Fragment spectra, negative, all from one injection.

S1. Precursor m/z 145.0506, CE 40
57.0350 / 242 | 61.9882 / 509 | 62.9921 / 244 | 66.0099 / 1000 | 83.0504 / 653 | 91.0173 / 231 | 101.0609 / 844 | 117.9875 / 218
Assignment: The ion is C6H9O4-. The spectrum may be mixed. RT 329 s.

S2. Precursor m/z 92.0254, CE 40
65.0146 / 422 [C3HN2- (HCN lost)] | 66.0099 / 409 | 67.6030 / 106 | 75.8521 / 101 | 92.0256 / 1000 [precursor]
Assignment: Likely formula C4H3N3 ([M-H]-, ion C4H2N3-). Confidence 0.99. The spectrum may be mixed. RT 330 s.

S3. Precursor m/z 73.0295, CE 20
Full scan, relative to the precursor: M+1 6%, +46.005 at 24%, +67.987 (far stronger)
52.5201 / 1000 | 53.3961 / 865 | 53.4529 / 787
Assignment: The ion is C3H5O2-. Possibly formed in the source. Some main peaks are unassigned, so the spectrum may be mixed. RT 316 s.

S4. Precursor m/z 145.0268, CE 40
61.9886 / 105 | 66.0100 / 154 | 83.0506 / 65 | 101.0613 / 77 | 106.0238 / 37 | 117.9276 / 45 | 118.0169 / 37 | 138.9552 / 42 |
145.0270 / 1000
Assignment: Tentative composition C5HN6-. Possibly formed in the source. The spectrum may be mixed. RT 332 s.

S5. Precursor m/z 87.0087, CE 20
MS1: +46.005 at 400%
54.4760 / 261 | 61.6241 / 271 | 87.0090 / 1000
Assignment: Tentative composition C3H3O3-. This ion alone may not settle the call. RT 320 s.

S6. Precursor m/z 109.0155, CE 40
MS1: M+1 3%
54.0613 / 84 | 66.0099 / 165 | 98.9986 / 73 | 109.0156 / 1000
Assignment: Likely formula C3H2N4O ([M-H]-, ion C3HN4O-). Confidence 0.84. RT 310 s.

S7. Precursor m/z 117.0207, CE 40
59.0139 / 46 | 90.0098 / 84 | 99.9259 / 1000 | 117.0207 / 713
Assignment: Reads as inorganic or metal-containing ion. A better scan would help confirm this. Confidence 0.78. The spectrum may be mixed. RT 305 s.

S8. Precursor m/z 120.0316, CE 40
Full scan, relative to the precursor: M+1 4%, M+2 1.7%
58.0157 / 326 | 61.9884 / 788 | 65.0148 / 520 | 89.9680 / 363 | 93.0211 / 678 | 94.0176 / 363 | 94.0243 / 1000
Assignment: Tentative composition C4H2N5-. Some main peaks are unassigned, so the spectrum may be mixed. RT 323 s.

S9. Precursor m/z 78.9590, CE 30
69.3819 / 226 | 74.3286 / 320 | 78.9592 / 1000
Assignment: The ion is O3P-. Possibly formed in the source. The spectrum may be mixed. RT 324 s.

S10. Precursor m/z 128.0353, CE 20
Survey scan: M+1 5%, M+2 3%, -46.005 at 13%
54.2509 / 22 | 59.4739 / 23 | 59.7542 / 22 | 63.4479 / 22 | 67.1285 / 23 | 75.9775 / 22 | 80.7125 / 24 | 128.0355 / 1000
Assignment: Tentative composition C5H6NO3-. This ion alone may not settle the call. RT 309 s.

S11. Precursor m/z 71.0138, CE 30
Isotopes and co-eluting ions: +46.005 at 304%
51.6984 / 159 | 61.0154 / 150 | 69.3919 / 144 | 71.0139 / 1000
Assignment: The ion is C3H3O2-. Possibly formed in the source. RT 293 s.

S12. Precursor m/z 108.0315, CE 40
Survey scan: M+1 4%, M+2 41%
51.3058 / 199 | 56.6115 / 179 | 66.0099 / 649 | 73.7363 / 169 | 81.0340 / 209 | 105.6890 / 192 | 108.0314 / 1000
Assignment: The ion is C3H2N5-. Possibly formed in the source. RT 323 s.

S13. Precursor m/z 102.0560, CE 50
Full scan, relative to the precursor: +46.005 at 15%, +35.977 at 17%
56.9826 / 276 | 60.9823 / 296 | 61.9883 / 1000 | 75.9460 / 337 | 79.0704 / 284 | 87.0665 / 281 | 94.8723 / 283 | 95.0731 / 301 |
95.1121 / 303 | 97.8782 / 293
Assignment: Tentative composition C4H8NO2-. Some main peaks are unassigned, so the spectrum may be mixed. RT 291 s.

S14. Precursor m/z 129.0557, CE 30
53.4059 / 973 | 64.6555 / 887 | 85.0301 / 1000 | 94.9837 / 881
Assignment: The ion is C6H9O3-. A better scan would help confirm this. Some main peaks are unassigned, so the spectrum may be mixed. The spectrum may be mixed. RT 304 s.

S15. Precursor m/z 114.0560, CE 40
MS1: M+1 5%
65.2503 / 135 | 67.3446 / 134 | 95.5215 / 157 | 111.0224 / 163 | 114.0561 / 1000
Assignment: Tentative composition C5H8NO2-. This ion alone may not settle the call. RT 319 s.

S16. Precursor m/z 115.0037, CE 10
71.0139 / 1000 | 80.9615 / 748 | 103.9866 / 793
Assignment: Likely formula C4H4O4 ([M-H]-, ion C4H3O4-). The spectrum may be mixed. RT 302 s.

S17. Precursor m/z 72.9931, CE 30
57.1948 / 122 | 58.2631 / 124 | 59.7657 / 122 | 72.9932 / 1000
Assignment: The ion is C2HO3-. This ion alone may not settle the call. The spectrum may be mixed. RT 317 s.

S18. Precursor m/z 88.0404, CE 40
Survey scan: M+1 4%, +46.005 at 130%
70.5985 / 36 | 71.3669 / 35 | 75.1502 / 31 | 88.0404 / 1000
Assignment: Tentative composition C3H6NO2-. Possibly formed in the source. RT 330 s.

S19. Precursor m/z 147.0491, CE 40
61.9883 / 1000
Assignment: The ion is C5H8NO4-. Class: Carboxylic acids and derivatives. The selected precursor is its M+1 isotope peak. Confidence 0.97. The spectrum may be mixed. RT 319 s.

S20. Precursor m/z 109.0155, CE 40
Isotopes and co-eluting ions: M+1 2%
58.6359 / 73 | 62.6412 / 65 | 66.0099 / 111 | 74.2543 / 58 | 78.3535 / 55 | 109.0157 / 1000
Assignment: Tentative composition C3HN4O-. A better scan would help confirm this. RT 328 s.

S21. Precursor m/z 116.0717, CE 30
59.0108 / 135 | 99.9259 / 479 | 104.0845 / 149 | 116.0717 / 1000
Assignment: Tentative composition C5H10NO2-. The spectrum may be mixed. RT 302 s.

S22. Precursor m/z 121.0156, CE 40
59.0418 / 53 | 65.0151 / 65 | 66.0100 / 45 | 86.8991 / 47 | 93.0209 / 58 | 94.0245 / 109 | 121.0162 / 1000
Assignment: Tentative composition C4HN4O-. A better scan would help confirm this. The spectrum may be mixed. RT 290 s.

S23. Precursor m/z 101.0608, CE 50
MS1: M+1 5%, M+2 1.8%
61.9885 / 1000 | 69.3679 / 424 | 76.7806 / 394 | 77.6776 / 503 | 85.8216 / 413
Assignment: Tentative composition C5H9O2-. A better scan would help confirm this. Some main peaks are unassigned, so the spectrum may be mixed. RT 318 s.

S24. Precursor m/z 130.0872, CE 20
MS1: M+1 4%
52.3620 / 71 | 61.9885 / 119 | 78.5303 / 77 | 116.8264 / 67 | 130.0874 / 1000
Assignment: Tentative composition C6H12NO2-. A better scan would help confirm this. RT 316 s.

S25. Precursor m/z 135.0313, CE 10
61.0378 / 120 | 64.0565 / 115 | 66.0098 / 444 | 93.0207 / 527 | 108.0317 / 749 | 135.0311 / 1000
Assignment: The ion is C5H3N4O-. The spectrum may be mixed. RT 319 s.

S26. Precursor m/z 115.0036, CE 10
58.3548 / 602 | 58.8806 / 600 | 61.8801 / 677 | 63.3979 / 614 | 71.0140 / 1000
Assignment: The ion is C4H3O4-. This ion alone may not settle the call. The spectrum may be mixed. RT 318 s.

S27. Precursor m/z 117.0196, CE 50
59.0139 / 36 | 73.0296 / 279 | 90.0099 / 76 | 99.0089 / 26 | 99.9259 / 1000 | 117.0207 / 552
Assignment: The ion is C4H5O4-. The spectrum may be mixed. RT 331 s.

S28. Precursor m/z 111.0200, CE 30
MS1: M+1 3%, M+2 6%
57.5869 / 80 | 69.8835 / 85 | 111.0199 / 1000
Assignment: The ion is C4H3N2O2-. A better scan would help confirm this. RT 323 s.

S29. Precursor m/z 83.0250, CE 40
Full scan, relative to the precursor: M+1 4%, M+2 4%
68.0016 / 74 [C2N2O-•] | 70.9505 / 10 | 81.0601 / 9 | 83.0251 / 1000 [precursor]
Assignment: Likely formula C3H4N2O ([M-H]-, ion C3H3N2O-). Confidence 0.90. RT 299 s.
Possible structures for C3H4N2O [M-H]- (probability): 1,3-Dihydroimidazol-2-one, O=c1[nH]cc[nH]1 (0.14); none of these (0.86)

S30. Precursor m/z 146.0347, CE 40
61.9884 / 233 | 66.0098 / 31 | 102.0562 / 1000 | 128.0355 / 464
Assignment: Unassigned. The spectrum may be mixed. RT 319 s.

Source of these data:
Acquired on: Thermo Orbitrap Exploris 120
Method: QC scan range m/z 70-160
Run type: pooled QC
Sample: material: Colon; chromatography: HILIC; Atlantis Premier BEH Z-HILIC Column (2.1 × 100 mm, 1.7 μm)
Dataset: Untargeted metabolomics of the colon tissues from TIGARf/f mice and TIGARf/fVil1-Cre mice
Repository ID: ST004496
